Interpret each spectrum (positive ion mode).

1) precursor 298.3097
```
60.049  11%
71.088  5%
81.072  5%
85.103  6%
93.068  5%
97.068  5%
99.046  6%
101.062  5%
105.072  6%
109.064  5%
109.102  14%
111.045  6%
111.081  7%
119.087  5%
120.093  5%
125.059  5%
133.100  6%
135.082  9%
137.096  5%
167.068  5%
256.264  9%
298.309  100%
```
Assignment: Best ion formula, uncertain: C19H40NO+. RT 585 s.

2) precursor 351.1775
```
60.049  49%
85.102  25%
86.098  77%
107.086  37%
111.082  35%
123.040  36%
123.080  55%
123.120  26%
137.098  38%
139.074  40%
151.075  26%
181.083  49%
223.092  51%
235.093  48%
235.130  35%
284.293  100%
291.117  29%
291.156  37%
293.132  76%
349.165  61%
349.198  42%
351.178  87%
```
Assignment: Losses from the precursor: C2H4O2 to 291.156. Low-mass fragments fit 151.075 C9H11O2+. RT 591 s.

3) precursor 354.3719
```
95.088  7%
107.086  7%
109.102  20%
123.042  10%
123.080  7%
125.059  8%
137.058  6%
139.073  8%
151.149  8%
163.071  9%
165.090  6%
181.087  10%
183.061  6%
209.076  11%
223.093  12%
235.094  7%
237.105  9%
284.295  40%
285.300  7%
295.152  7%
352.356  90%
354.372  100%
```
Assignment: Best ion formula, uncertain: C23H48NO+. This spectrum alone may not be enough to confirm it. RT 600 s.

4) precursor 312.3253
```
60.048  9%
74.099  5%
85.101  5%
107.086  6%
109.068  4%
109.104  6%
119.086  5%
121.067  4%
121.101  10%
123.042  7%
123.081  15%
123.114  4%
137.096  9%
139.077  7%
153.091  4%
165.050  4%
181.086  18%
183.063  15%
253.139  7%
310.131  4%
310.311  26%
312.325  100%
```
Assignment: Best ion formula, uncertain: C20H42NO+. RT 603 s.

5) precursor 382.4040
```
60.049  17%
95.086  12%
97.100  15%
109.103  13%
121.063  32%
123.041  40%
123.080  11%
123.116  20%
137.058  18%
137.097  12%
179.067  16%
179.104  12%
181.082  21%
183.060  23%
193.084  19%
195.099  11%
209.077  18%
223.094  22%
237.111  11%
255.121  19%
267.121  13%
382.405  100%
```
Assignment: Low-mass fragments fit 97.100 C7H13+, 95.086 C7H11+. RT 604 s.

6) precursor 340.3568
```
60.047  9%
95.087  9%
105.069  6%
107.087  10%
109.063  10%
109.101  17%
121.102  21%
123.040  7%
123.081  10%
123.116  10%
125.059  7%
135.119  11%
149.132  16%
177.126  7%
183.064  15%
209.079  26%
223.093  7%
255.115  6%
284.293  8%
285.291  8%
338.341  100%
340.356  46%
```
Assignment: Best ion formula, uncertain: C22H46NO+. A better scan would help confirm this. RT 611 s.

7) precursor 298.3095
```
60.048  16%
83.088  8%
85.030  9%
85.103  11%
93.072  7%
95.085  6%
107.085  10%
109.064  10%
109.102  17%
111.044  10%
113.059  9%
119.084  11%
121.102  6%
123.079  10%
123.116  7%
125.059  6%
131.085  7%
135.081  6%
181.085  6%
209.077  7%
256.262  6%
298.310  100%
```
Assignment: Best ion formula, uncertain: C19H40NO+. RT 615 s.

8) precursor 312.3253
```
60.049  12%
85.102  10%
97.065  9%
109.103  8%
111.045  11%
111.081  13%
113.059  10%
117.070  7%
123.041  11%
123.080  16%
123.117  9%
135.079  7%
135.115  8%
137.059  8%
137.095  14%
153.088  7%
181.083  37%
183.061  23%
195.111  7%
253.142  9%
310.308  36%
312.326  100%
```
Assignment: Best ion formula, uncertain: C20H42NO+. This spectrum alone may not be enough to confirm it. RT 633 s.

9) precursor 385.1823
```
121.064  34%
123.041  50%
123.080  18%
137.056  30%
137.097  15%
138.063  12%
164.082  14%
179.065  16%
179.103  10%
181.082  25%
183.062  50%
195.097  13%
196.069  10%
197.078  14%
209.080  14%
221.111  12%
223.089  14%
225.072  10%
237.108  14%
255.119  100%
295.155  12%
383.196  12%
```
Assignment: Low-mass fragments fit 123.080 C8H11O+. RT 654 s.

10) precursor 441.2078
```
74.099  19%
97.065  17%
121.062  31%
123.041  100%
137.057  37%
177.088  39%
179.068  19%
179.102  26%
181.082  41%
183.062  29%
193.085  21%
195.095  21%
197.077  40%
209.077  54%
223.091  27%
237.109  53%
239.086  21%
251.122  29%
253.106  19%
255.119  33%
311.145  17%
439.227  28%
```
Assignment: Low-mass fragments fit 97.065 C6H9O+. RT 677 s.

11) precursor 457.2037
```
74.098  15%
121.064  19% C8H9O+
123.042  100% C5H8NaO2+
137.057  40% C6H10NaO2+
139.073  16% C6H12NaO2+
165.050  18%
179.067  30% C8H12NaO3+
181.081  23%
183.060  26%
193.083  37% C9H14NaO3+
195.097  22%
197.079  38% C8H14NaO4+
209.075  31%
223.093  16%
237.108  22%
251.124  19%
253.104  28% C11H18NaO5+
255.118  32%
267.121  24% C12H20NaO5+
269.134  25%
325.161  20% C15H26NaO6+
455.223  18%
```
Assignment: C20H34NaO10+; most likely C20H34O10 as [M+Na]+. No structure assigned. RT 681 s.

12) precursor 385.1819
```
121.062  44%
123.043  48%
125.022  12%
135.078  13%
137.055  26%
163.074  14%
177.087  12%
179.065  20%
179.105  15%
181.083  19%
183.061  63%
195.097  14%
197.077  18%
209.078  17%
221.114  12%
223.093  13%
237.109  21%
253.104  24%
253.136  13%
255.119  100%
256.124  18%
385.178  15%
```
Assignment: Best ion formula, uncertain: C17H30NaO8+. RT 684 s.

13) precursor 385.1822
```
74.101  23%
95.047  9% C4H8NaO+
121.062  43% C6H10NaO+
123.043  71%
125.021  15% C4H6NaO3+
135.080  8% C9H11O+
137.059  29% C8H9O2+
138.064  15%
164.080  11%
179.068  27% C8H12NaO3+
181.081  32%
183.062  71% C7H12NaO4+
184.068  12%
197.080  16% C10H13O4+
223.092  11%
225.074  21% C9H14NaO5+
237.106  16%
251.125  10% C12H20NaO4+
253.138  10%
255.119  100% C11H20NaO5+
311.150  10% C16H23O6+ loss of CH7NaO2
383.244  8%
```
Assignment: Best ion formula, uncertain: C17H30NaO8+. RT 718 s.

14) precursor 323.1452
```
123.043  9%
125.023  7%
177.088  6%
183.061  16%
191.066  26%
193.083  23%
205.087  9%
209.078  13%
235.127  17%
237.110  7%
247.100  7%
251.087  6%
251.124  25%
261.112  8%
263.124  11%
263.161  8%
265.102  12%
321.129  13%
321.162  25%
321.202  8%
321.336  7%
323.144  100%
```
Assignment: Losses from the precursor: C2H4O2 to 263.124, C6H10O4 to 177.088. Low-mass fragments fit 125.023 C6H5O3+. RT 721 s.

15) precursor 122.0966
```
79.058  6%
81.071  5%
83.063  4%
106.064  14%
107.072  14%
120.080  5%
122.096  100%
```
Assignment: Best ion formula, uncertain: C8H12N+. This spectrum alone may not be enough to confirm it. RT 727 s.

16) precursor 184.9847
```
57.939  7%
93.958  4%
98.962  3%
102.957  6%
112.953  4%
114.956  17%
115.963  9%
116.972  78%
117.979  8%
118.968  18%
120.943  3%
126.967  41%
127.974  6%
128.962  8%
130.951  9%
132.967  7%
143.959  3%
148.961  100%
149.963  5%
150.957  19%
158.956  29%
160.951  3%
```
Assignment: Reads as inorganic or metal-containing ion. RT 732 s.

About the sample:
Species: Homo sapiens
Acquired on: maXis
Study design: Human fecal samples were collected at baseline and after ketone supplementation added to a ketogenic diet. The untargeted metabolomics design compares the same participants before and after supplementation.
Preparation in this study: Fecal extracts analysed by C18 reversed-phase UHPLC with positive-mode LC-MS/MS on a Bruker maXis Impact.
Material: feces
Treatment: baseline before ketone supplementation
Time: baseline
Method: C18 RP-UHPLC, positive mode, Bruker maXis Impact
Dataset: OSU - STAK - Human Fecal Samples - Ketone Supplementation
